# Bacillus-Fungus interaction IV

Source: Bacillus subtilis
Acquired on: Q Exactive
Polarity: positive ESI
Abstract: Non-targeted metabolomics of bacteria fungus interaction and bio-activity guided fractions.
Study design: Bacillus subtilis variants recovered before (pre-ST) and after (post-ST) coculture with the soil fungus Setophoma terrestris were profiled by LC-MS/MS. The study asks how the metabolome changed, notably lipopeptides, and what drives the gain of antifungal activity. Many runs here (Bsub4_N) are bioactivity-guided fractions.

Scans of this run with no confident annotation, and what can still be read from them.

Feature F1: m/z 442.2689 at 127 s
- s [>50%]: 230.1138 [C9H16N3O4+] 218.1220 217.1186 [C9H17N2O4+]
- m [10-50%]: 229.1554 [C11H21N2O3+] 213.0870 [C9H13N2O4+] 185.1650 [C10H21N2O+] 133.0608 [C4H9N2O3+] 116.0707 [C5H10NO2+] 86.0965 [C5H12N+]
- w [<10%]: 300.2664 283.1757 246.2456 215.1404 214.1262 213.1593 213.1229 [C10H17N2O3+] 212.1045 211.1072 204.7787 200.1101 199.1077 198.1321 197.1287 [C10H17N2O2+] 197.0926 183.1487 169.1336 [C9H17N2O+] 155.0811 [C7H11N2O2+] 129.1026 129.0658 [C5H9N2O2+] 127.0866 110.0717 [C5H8N3+] 84.0808 [C5H10N+] 84.0447 [C4H6NO+] 83.9424
Assignment: Tentative composition C20H36N5O6+. A better scan would help confirm this. Estimated probability 0.56.

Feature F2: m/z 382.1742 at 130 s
- s [>50%]: 382.1741 [C19H25N3NaO4+ (precursor)] 285.1212 [C14H18N2NaO3+ loss of C5H7NO]
- m [10-50%]: 188.0684 [C9H11NNaO2+ loss of C10H14N2O2] 138.0526 [C5H9NNaO2+]
- w [<10%]: 331.1187 313.1089 299.8193 281.7059 269.0948 267.1111 [C14H16N2NaO2+ loss of C5H9NO2] 253.0292 251.1027 235.1062 223.1076 198.0525 [C10H9NNaO2+ loss of C9H16N2O2] 130.9358 129.1018 120.0807 110.0715 86.0966 84.0447
Assignment: Likely Pro-Phe-Pro, O=C(NC(Cc1ccccc1)C(=O)N1CCCC1C(=O)O)C1CCCN1 or a close isomer (C19H25N3O4, [M+Na]+). Estimated probability 0.71.
Chance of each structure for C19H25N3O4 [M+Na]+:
- Pro-Phe-Pro, O=C(NC(Cc1ccccc1)C(=O)N1CCCC1C(=O)O)C1CCCN1, p=0.71
- Phe-Pro-Pro, NC(Cc1ccccc1)C(=O)N1CCCC1C(=O)N1CCCC1C(=O)O, p=0.06
- not listed, p=0.23

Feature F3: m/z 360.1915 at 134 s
- s [>50%]: 217.1339 [C13H17N2O+ loss of C6H9NO3]
- m [10-50%]: 263.1391 [C14H19N2O3+ loss of C5H7NO] 245.1288 [C14H17N2O2+ loss of C5H9NO2] 120.0809 [C8H10N+] 116.0707 [C5H10NO2+]
- w [<10%]: 360.1912 [C19H26N3O4+ (precursor)] 247.1288 229.1181 201.1236 86.0966 [C5H12N+]
Assignment: Likely Pro-Phe-Pro, O=C(NC(Cc1ccccc1)C(=O)N1CCCC1C(=O)O)C1CCCN1 or a close isomer (C19H25N3O4, [M+H]+). Class: Polypeptides. Estimated probability 0.75.
Chance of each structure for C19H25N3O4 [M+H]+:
- Pro-Phe-Pro, O=C(NC(Cc1ccccc1)C(=O)N1CCCC1C(=O)O)C1CCCN1, p=0.75
- Phe-Pro-Pro, NC(Cc1ccccc1)C(=O)N1CCCC1C(=O)N1CCCC1C(=O)O, p=0.08
- not listed, p=0.17

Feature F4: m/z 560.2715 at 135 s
- s [>50%]: 245.1124 [C10H17N2O5+]
- m [10-50%]: 560.2725 [C27H38N5O8+ (precursor)] 392.1819 [C19H26N3O6+ loss of C8H12N2O2] 316.1646 [C17H22N3O3+] 169.0973 [C8H13N2O2+] 141.1023 [C7H13N2O+] 120.0809 [C8H10N+]
- w [<10%]: 332.1284 298.1559 284.9441 244.1298 227.1016 217.1339 [C13H17N2O+] 98.0602 86.0969 76.0531
Assignment: Likely CC(N)C(=O)N1CCCC1C(=O)NC(Cc1ccccc1)C(=O)N1CCCC1C(=O)NC(CCC(=O)O)C(=O)O or a close isomer (C27H37N5O8, [M+H]+). Class: Polypeptides. Estimated probability 0.76.
Chance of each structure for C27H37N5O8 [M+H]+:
- CC(N)C(=O)N1CCCC1C(=O)NC(Cc1ccccc1)C(=O)N1CCCC1C(=O)NC(CCC(=O)O)C(=O)O, p=0.76
- not listed, p=0.24

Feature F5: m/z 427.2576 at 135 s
- s [>50%]: 215.1392 [C10H19N2O3+] 195.1130 [C10H15N2O2+]
- m [10-50%]: 314.1708 [C14H24N3O5+ loss of C6H11NO] 272.1608 [C12H22N3O4+ loss of C8H13NO2] 244.1290 [C10H18N3O4+ loss of C10H17NO2] 213.1236 [C10H17N2O3+] 185.1288 [C9H17N2O2+] 167.1182 [C9H15N2O+] 155.0815 [C7H11N2O2+] 139.1231 [C8H15N2+] 128.1071 [C7H14NO+] 127.0868 [C6H11N2O+] 86.0965 [C5H12N+]
- w [<10%]: 427.2526 [C20H35N4O6+ (precursor)] 409.2454 [C20H33N4O5+ loss of H2O] 377.6693 339.3773 310.1767 292.1667 [C15H22N3O3+ loss of C5H13NO3] 229.1550 [C11H21N2O3+ loss of C9H14N2O3] 219.1339 [C9H19N2O4+] 217.1181 [C9H17N2O4+] 211.1448 [C11H19N2O2+] 197.0909 183.1500 [C10H19N2O+] 181.0977 169.1341 [C9H17N2O+] 169.0980 157.1333 [C8H17N2O+] 147.0766 [C5H11N2O3+] 132.1024 [C6H14NO2+] 120.0810 [C8H10N+] 116.0704 [C5H10NO2+] 91.9058 84.0446 83.0607 [C4H7N2+]
Assignment: C20H35N4O6+; most likely C20H34N4O6 as [M+H]+. No structure assigned. Estimated probability 0.81.

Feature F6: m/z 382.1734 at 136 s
- s [>50%]: 382.1740 [C19H25N3NaO4+ (precursor)] 285.1212 [C14H18N2NaO3+ loss of C5H7NO]
- m [10-50%]: 198.0526 [C10H9NNaO2+ loss of C9H16N2O2] 188.0684 [C9H11NNaO2+ loss of C10H14N2O2] 138.0526 [C5H9NNaO2+]
- w [<10%]: 325.1552 267.1105 [C14H16N2NaO2+ loss of C5H9NO2] 258.1426 244.1651 238.0120 190.0754 185.7893 129.1021 116.0708 86.0966 84.0809 84.0444
Assignment: Likely Pro-Phe-Pro, O=C(NC(Cc1ccccc1)C(=O)N1CCCC1C(=O)O)C1CCCN1 or a close isomer (C19H25N3O4, [M+Na]+). Class: Polypeptides. Estimated probability 0.71.
Chance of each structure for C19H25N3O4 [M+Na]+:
- Pro-Phe-Pro, O=C(NC(Cc1ccccc1)C(=O)N1CCCC1C(=O)O)C1CCCN1, p=0.71
- Phe-Pro-Pro, NC(Cc1ccccc1)C(=O)N1CCCC1C(=O)N1CCCC1C(=O)O, p=0.06
- not listed, p=0.23

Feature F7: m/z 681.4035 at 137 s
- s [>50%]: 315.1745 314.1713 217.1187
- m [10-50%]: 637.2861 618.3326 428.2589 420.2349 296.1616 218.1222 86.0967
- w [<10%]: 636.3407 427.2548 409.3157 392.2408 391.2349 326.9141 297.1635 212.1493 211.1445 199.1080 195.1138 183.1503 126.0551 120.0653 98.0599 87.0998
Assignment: Fragments with one fitting formula: 126.0551 C6H8NO2+, 86.0967 C5H12N+. Commonly read as 86.0967 (leucine or isoleucine immonium), though other structures fit.

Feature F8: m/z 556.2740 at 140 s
- s [>50%]: 556.2746 [C26H39N5NaO7+ (precursor)]
- m [10-50%]: 459.2214 [C21H32N4NaO6+ loss of C5H7NO] 245.1133 [C10H17N2O5+]
- w [<10%]: 512.2883 443.2296 441.2124 434.1810 362.1695 [C16H25N3NaO5+ loss of C10H14N2O2] 348.1913 344.1580 339.1863 316.1632 284.1471 283.1446 261.1220 251.1370 249.0850 [C10H14N2NaO4+] 246.1169 [C6H17N5NaO4+] 235.1045 232.1001 231.1596 231.0960 231.0743 [C10H12N2NaO3+] 230.1588 [C7H21N5NaO2+] 230.0900 [C10H13N3NaO2+] 229.1558 227.1037 184.1518 148.0604 138.0526 [C5H9NNaO2+] 137.0795 136.0759 [C8H10NO+] 121.0842 120.0807 [C8H10N+] 87.0556 86.0964 [C5H12N+]
Assignment: Tentative composition C26H39N5NaO7+. Estimated probability 0.73.

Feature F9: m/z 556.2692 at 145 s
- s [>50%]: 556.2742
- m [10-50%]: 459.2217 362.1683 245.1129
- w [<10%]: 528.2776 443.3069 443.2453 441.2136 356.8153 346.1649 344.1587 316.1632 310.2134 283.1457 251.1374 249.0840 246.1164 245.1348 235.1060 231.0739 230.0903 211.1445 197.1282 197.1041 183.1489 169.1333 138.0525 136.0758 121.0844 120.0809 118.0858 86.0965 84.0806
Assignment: Fragments with one fitting formula: 136.0758 C8H10NO+, 120.0809 C8H10N+, 86.0965 C5H12N+.

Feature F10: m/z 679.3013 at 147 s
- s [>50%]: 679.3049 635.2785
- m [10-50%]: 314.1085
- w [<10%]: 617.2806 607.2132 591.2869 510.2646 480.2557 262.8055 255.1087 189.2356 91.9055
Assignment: Candidate ion formulas, none certain: C40H43N2O8+ 0.14.

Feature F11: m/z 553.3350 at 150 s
- s [>50%]: 326.2076 [C16H28N3O4+] 229.1549 [C11H21N2O3+]
- m [10-50%]: 200.1393 [C9H18N3O2+]
- w [<10%]: 325.1872 266.1502 228.1344 195.1129 [C10H15N2O2+] 183.1130 167.1177 155.1179 141.1022 126.0550 [C6H8NO2+] 98.0601 86.0965 [C5H12N+]
Assignment: [M+H]+ of C26H44N6O7; a weak lead is CCC(C)C(NC(=O)C(N)CC(N)=O)C(=O)N1CCCC1C(=O)N1CCCC1C(=O)NC(CC(C)C)C(=O)O or something close to it. Class: Polypeptides. Estimated probability 0.53.
Chance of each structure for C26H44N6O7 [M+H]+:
- CCC(C)C(NC(=O)C(N)CC(N)=O)C(=O)N1CCCC1C(=O)N1CCCC1C(=O)NC(CC(C)C)C(=O)O, p=0.30
- CCC(C)C(NC(=O)C1CCCN1C(=O)C1CCCN1C(=O)C(NC(=O)C(N)CC(N)=O)C(C)CC)C(=O)O (in silico), p=0.10
- not listed, p=0.60

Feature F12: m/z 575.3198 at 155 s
- s [>50%]: 575.3181 [C26H44N6NaO7+ (precursor)]
- m [10-50%]: 462.2324 [C20H33N5NaO6+ loss of C6H11NO] 365.1796
- w [<10%]: 558.2915 [C26H41N5NaO7+ loss of NH3] 536.0001 445.2029 341.1458 290.1035 262.2675 222.1209 163.2012 116.0708 [C5H10NO2+] 98.0892 86.0967 [C5H12N+]
Assignment: [M+Na]+ of C26H44N6O7; a weak lead is CCC(C)C(NC(=O)C(N)CC(N)=O)C(=O)N1CCCC1C(=O)N1CCCC1C(=O)NC(CC(C)C)C(=O)O or something close to it. Class: Polypeptides. Estimated probability 0.52.
Chance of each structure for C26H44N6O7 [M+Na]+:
- CCC(C)C(NC(=O)C(N)CC(N)=O)C(=O)N1CCCC1C(=O)N1CCCC1C(=O)NC(CC(C)C)C(=O)O, p=0.43
- CCC(C)C(NC(=O)C1CCCN1C(=O)C1CCCN1C(=O)C(NC(=O)C(N)CC(N)=O)C(C)CC)C(=O)O (in silico), p=0.03
- not listed, p=0.54

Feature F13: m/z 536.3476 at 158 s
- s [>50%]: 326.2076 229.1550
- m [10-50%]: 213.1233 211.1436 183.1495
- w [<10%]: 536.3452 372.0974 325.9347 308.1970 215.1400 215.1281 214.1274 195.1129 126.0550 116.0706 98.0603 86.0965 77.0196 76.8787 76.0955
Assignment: Fragments with one fitting formula: 126.0550 C6H8NO2+, 86.0965 C5H12N+.

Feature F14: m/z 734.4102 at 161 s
- s [>50%]: 413.2398
- m [10-50%]: 395.2287 316.1865 [C14H26N3O5+] 296.1613 278.1496 [C14H20N3O3+] 268.1656 [C13H22N3O3+] 199.1079 [C9H15N2O3+] 183.1502 [C10H19N2O+] 171.1125 [C8H15N2O2+] 86.0965 [C5H12N+]
- w [<10%]: 419.2336 391.2349 314.1723 294.1837 256.8386 219.1341 [C9H19N2O4+] 201.1246 195.1133 [C10H15N2O2+] 181.0969 [C9H13N2O2+] 167.1188 [C9H15N2O+] 161.2054 146.8485 139.1132 126.0550 [C6H8NO2+] 98.0607 [C5H8NO+] 91.9045
Assignment: Tentative composition C35H56N7O10+. Estimated probability 0.55.

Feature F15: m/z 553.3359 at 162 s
- s [>50%]: 326.2077 [C16H28N3O4+] 229.1550 [C11H21N2O3+]
- m [10-50%]: 200.1395 [C9H18N3O2+]
- w [<10%]: 325.1874 266.1505 228.1342 195.1130 183.1126 167.1182 155.1182 141.1026 126.0550 [C6H8NO2+] 98.0601 86.0966 [C5H12N+]
Assignment: [M+H]+ of C26H44N6O7; a weak lead is CCC(C)C(NC(=O)C(N)CC(N)=O)C(=O)N1CCCC1C(=O)N1CCCC1C(=O)NC(CC(C)C)C(=O)O or something close to it. Estimated probability 0.53.
Chance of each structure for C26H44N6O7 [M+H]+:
- CCC(C)C(NC(=O)C(N)CC(N)=O)C(=O)N1CCCC1C(=O)N1CCCC1C(=O)NC(CC(C)C)C(=O)O, p=0.30
- CCC(C)C(NC(=O)C1CCCN1C(=O)C1CCCN1C(=O)C(NC(=O)C(N)CC(N)=O)C(C)CC)C(=O)O (in silico), p=0.10
- not listed, p=0.60

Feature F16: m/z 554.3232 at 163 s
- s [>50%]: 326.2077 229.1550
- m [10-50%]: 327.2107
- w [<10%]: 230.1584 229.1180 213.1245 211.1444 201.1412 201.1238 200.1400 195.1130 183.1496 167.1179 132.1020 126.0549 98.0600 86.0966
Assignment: Candidate ion formulas, none certain: C31H44N3O6+ 0.52. The first would be C31H43N3O6 as [M+H]+. If C31H44N3O6+: main product ions: 326.2077 C16H28N3O4+, 229.1550 C11H21N2O3+, 201.1238 C9H17N2O3+, 195.1130 C10H15N2O2+, 126.0549 C6H8NO2+.
